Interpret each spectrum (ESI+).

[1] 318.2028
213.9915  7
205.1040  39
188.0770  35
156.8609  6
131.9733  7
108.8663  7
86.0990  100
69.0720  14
Best ion formula, uncertain: C14H28N3O5+. A better scan would help confirm this. Much of the strong signal is not assigned to this ion. Retention time: 4.1 min.

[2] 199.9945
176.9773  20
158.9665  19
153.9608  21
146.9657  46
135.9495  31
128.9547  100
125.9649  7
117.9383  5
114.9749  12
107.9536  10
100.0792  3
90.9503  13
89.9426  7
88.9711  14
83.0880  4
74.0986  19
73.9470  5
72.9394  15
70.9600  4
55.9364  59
Reads as inorganic or metal-containing ion. Retention time: 4.1 min.

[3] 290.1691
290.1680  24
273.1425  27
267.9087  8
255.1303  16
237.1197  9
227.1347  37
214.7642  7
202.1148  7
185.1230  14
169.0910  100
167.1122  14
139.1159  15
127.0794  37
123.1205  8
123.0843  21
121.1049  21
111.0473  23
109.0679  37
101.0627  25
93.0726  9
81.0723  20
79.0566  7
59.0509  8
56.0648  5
Precursor loses NH3 to 273.1425, H2O + NH3 to 255.1303. Formula: undetermined. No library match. Retention time: 4.1 min.

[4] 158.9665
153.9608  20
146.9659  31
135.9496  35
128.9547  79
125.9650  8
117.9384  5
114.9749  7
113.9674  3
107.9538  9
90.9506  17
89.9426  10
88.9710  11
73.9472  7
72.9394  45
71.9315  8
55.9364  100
Reads as inorganic or metal-containing ion. Retention time: 4.1 min.

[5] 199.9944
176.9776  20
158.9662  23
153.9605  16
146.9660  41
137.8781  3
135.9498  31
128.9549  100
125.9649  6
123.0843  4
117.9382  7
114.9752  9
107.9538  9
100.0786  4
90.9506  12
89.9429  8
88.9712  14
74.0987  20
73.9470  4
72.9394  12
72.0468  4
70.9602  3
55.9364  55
Reads as inorganic or metal-containing ion. Retention time: 4.1 min.

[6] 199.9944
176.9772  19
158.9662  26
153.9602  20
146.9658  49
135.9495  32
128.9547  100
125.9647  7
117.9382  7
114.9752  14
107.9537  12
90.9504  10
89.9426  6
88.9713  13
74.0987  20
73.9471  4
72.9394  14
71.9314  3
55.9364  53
Reads as inorganic or metal-containing ion. Retention time: 4.2 min.

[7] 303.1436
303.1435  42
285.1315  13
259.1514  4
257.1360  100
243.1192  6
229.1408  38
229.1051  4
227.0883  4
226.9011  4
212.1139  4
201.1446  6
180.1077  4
Precursor loses H2O to 285.1315, CH2O2 to 257.1360. Candidate ion formulas, none certain: C12H24NaO7+ (score 0.29, explains 63%). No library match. Retention time: 4.2 min.

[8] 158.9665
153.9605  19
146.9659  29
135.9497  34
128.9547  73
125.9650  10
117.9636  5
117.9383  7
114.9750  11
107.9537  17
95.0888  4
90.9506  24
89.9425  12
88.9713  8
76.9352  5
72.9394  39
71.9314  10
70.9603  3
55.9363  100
Reads as inorganic or metal-containing ion. Retention time: 4.3 min.

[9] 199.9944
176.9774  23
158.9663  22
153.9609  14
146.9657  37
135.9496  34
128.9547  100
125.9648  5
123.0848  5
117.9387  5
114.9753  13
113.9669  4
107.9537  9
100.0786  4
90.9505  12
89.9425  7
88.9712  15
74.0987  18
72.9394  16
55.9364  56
Reads as inorganic or metal-containing ion. Retention time: 4.3 min.

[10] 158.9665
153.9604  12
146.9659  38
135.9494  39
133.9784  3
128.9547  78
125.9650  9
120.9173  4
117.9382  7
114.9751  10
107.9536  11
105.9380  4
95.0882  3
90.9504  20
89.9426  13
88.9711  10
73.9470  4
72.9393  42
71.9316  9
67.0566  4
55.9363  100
Reads as inorganic or metal-containing ion. Retention time: 4.3 min.

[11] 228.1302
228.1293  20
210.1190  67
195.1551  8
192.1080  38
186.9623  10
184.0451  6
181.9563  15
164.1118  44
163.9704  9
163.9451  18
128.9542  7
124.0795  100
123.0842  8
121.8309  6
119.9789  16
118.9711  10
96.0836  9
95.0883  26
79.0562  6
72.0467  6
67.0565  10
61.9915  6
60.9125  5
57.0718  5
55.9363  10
Precursor loses H2O to 210.1190, 2 H2O to 192.1080. Formula: undetermined. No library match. Retention time: 4.3 min.

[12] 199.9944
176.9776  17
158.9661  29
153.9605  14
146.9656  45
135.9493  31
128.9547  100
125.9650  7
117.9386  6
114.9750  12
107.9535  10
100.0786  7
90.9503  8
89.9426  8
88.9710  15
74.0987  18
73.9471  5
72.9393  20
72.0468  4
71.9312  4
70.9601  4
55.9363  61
Reads as inorganic or metal-containing ion. Retention time: 4.3 min.

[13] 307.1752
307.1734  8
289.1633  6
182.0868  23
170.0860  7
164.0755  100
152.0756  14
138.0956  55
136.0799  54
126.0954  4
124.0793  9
Best ion formula, uncertain: C14H27O7+. Another ion of the same compound would help confirm this. Much of the strong signal is not assigned to this ion. Retention time: 4.3 min.

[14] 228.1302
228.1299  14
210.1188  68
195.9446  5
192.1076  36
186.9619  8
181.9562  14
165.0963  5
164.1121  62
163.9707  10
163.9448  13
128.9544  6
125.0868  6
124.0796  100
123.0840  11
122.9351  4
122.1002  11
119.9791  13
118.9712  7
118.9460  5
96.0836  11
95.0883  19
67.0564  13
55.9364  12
Precursor loses H2O to 210.1188, 2 H2O to 192.1076. Formula: undetermined. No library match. Retention time: 4.4 min.

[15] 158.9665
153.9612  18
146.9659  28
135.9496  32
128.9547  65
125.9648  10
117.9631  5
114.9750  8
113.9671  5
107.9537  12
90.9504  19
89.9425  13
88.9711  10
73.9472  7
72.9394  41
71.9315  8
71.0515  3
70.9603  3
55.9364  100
Reads as inorganic or metal-containing ion. Retention time: 4.4 min.

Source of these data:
Organism: Mus musculus
Instrument: Q Exactive
Data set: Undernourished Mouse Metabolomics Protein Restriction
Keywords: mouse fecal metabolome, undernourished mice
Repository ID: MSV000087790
